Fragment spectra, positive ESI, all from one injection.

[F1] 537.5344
strong (>30%): 282.2795 [C18H36NO+]
medium (5-30%): 281.2951 [C18H37N2+] 283.2838 299.3058 [C18H39N2O+]
weak (<5%): 254.2454 264.2682 [C18H34N+] 284.2813 300.3119 537.5366 [C34H69N2O2+ (precursor)]
Annotation: [M+H]+ of C34H68N2O2; a weak lead is N-[2-(hexadecanoylamino)ethyl]hexadecanamide, CCCCCCCCCCCCCCCC(=O)NCCNC(=O)CCCCCCCCCCCCCCC or something close to it. Class: Fatty Acyls. RT = 9.5 min.
Possible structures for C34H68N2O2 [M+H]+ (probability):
N-[2-(hexadecanoylamino)ethyl]hexadecanamide, CCCCCCCCCCCCCCCC(=O)NCCNC(=O)CCCCCCCCCCCCCCC (0.68)
other (0.32)

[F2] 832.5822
strong (>30%): 184.0731 649.5146 832.5832 [C46H84NNaO8P+ (precursor)]
medium (5-30%): 146.9815 [C2H5NaO4P+] 627.5320 [C39H72NaO4+] 650.5223 773.5092 [C43H75NaO8P+ (C3H9N lost)] 774.5123
weak (<5%): 86.0965 [C5H12N+] 185.0759 341.3091 628.5385 651.5267 775.5156
Annotation: Tentative composition C46H84NNaO8P+. RT = 9.7 min

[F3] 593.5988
strong (>30%): 310.3101 [C20H40NO+] 327.3362 [C20H43N2O+]
medium (5-30%): 282.2781 [C18H36NO+] 309.3267 [C20H41N2+] 311.3140 312.3171 328.3391
weak (<5%): 123.0427 191.0688 283.2728 591.3455 591.5970 593.6060
Annotation: [M+H]+ of C38H76N2O2; probably CCCCCCCCCCCCCCCCCC(=O)NCCNC(=O)CCCCCCCCCCCCCCCCC or a near isomer. Class: Fatty Acyls. RT = 10.4 min.
Possible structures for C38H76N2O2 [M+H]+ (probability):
CCCCCCCCCCCCCCCCCC(=O)NCCNC(=O)CCCCCCCCCCCCCCCCC (0.75)
other (0.25)

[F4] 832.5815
strong (>30%): 184.0726
medium (5-30%): 86.0974 [C5H12N+] 146.9817 [C2H5NaO4P+] 207.9980 [C3H8NNaO6P+] 649.5172 650.5193 773.5091 [C43H75NaO8P+ (C3H9N lost)] 774.5141 [C43H76NaO8P+•] 832.5780 [C46H84NNaO8P+ (precursor)]
weak (<5%): 104.1081 133.1020 181.0814 185.0759 627.5434 628.5395 [C35H76NNaO4P+] 647.5052 651.5255 652.5319 [C42H70NO4+ (C4H14NaO4P lost)] 772.5707 775.5144 778.6050 830.5846
Annotation: Tentative composition C46H84NNaO8P+. Class: Glycerophospholipids. RT = 10.3 min

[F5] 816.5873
strong (>30%): 146.9817 [C2H5NaO4P+] 184.0732 757.5134 [C43H75NaO7P+ (C3H9N lost)] 816.5878 [C46H84NNaO7P+ (precursor)]
medium (5-30%): 185.0769 279.2695 [C19H35O+] 629.5504 630.5541 633.5226 634.5225 758.5187
weak (<5%): 86.0960 124.9989 611.5408 612.5400 759.5223
Annotation: Tentative composition C46H84NNaO7P+. Class: Glycerophospholipids. RT = 10.1 min

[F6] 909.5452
strong (>30%): 283.0188 [C6H13NaO9P+] 909.5417 [C47H83NaO13P+ (precursor)]
medium (5-30%): 146.9831 184.0730 284.0216 627.5336 649.5168 650.5201 782.5731
weak (<5%): 265.0072 285.0224 286.9851 301.0308 305.9832 306.9818 341.3035 628.5330 651.5178 697.4824 723.4886 756.5493 766.5846 783.5585 907.5323
Annotation: Ion C47H83NaO13P+, likely [M+Na]+ of C47H83O13P; structure open. Class: Glycerophospholipids. RT = 9.7 min

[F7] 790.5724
strong (>30%): 184.0735
medium (5-30%): 146.9819 [C2H5NaO4P+] 603.5343 731.4987 [C41H73NaO7P+ (C3H9N lost)] 732.5015 790.5721 [C44H82NNaO7P+ (precursor)]
weak (<5%): 86.0964 185.0764 585.5242 604.5388 607.5078 608.5109
Annotation: Tentative composition C44H82NNaO7P+. Class: Glycerophospholipids. RT = 9.0 min

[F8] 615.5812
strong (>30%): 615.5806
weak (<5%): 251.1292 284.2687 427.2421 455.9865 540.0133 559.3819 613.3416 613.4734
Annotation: Ion formula C38H76N2NaO2+; adduct and structure open. Another ion of the same compound would help confirm this. RT = 10.2 min

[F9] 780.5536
strong (>30%): 184.0734
medium (5-30%): 146.9818 [C2H5NaO4P+] 575.5039 [C37H67O4+] 597.4845 721.4749 780.5511 [C42H80NNaO8P+ (precursor)]
weak (<5%): 86.0968 185.0774 387.2888 576.5061 598.4880 722.4816
Annotation: Tentative composition C42H80NNaO8P+. RT = 9.0 min

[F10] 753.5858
strong (>30%): 146.9818 [C2H5NaO4P+] 184.0733
medium (5-30%): 551.5035 570.5216 [C36H69NNaO2+ (C5H14NO4P lost)] 573.4840 694.5146 [C38H74NNaO6P+ (C3H9N lost)] 697.4777 753.5868 [C41H83N2NaO6P+ (precursor)]
weak (<5%): 86.0960 [C5H12N+] 124.9985 239.2374 441.2394 552.5078 571.5244 574.4857 613.5540 695.5201 698.4821
Annotation: Tentative composition C41H83N2NaO6P+. RT = 9.4 min

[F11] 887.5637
strong (>30%): 283.0202 [C6H13NaO9P+] 341.3046 [C21H41O3+] 627.5344 628.5390
medium (5-30%): 93.0708 [C7H9+] 184.0740 203.1767 269.2286 284.0232 305.9778 306.9813 307.9821 342.3110 395.3205 603.5290 629.5435 883.4857 884.5007 885.5450
weak (<5%): 133.1002 146.9817 175.1503 270.2312 630.5407 757.5211 760.5875 782.5749
Annotation: Ion C45H85NaO13P+, likely [M+Na]+ of C45H85O13P; structure open. Class: Glycerophospholipids. A better scan would help confirm this. RT = 10.2 min

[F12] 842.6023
strong (>30%): 146.9820 [C2H5NaO4P+] 184.0729 655.5633 [C41H76NaO4+ (C7H10NO3P lost)] 783.5280 [C45H77NaO7P+ (C3H9N lost)] 784.5321 842.6003 [C48H86NNaO7P+ (precursor)]
medium (5-30%): 83.0879 86.0970 [C5H12N+] 97.1009 [C7H13+] 138.0557 [C7H8NO2+] 147.9878 185.0776 203.1822 597.4857 637.5500 638.5621 653.5464 654.5520 656.5727 657.5689 659.5369 660.5388 731.4994 772.5197 773.5257 780.5526 781.5223 782.5574 785.5383 840.5582
weak (<5%): 95.0848 [C7H11+] 111.1178 [C8H15+] 186.0779 661.5098 786.5486 839.6199
Annotation: Tentative composition C48H86NNaO7P+. Class: Glycerophospholipids. RT = 9.0 min

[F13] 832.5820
strong (>30%): 146.9816 [C2H5NaO4P+] 184.0735 649.5173 650.5200 773.5079 [C43H75NaO8P+ (C3H9N lost)] 774.5120 832.5840 [C46H84NNaO8P+ (precursor)]
medium (5-30%): 86.0964 [C5H12N+] 185.0767 341.3058 [C21H41O3+] 627.5370 [C41H71O4+] 628.5370 651.5256 775.5170
weak (<5%): 71.0744 125.0006 164.9936 207.9993 489.2331 629.5427 647.4953 707.4980 764.5571 766.5633
Annotation: Tentative composition C46H84NNaO8P+. RT = 9.1 min

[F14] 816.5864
strong (>30%): 184.0734
medium (5-30%): 146.9819 [C2H5NaO4P+] 185.0768 186.0778 629.5499 630.5522 633.5219 757.5135 [C43H75NaO7P+ (C3H9N lost)] 758.5177 816.5853 [C46H84NNaO7P+ (precursor)]
weak (<5%): 86.0969 125.0005 279.2671 341.3080 611.5426 631.5577 634.5260 755.4946 759.5212 813.6212
Annotation: Tentative composition C46H84NNaO7P+. Class: Glycerophospholipids. RT = 9.6 min

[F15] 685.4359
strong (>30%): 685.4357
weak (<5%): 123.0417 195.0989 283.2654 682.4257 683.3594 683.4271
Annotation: Ion formula C42H63NaO4P+; adduct and structure open. Another ion of the same compound would help confirm this. RT = 10.5 min

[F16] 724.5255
strong (>30%): 337.2733 [C21H37O3+] 339.2894 [C21H39O3+]
medium (5-30%): 95.0851 [C7H11+] 120.9659 135.1163 [C10H15+] 164.0085 184.0732 279.2683 [C19H35O+] 294.3151 [C20H40N+] 307.3009 [C21H39O+] 338.2768 365.3046 [C23H41O3+] 390.2808 [C27H36NO+] 392.2926 [C20H43NO4P+] 587.5364 681.4839 [C39H70O7P+ (C2H5N lost)] 724.5242 [C41H75NO7P+ (precursor)]
weak (<5%): 81.0704 93.0696 97.0638 109.1025 121.1016 [C9H13+] 123.1165 [C9H15+] 147.1159 163.1473 185.0766 263.2362 292.2996 306.2808 308.3054 340.2957 441.2332 583.5109 666.4827 682.4832 721.5892
Annotation: Tentative composition C41H75NO7P+. Class: Glycerophospholipids. A better scan would help confirm this. RT = 9.1 min

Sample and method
MS platform: maXis
Sample metadata: a blank or control run
Material: food
Extract: ethanol
Method: C18 RP-UPLC, Bruker maXis Impact QTOF
Study: ONR - Human Diet - QTOF
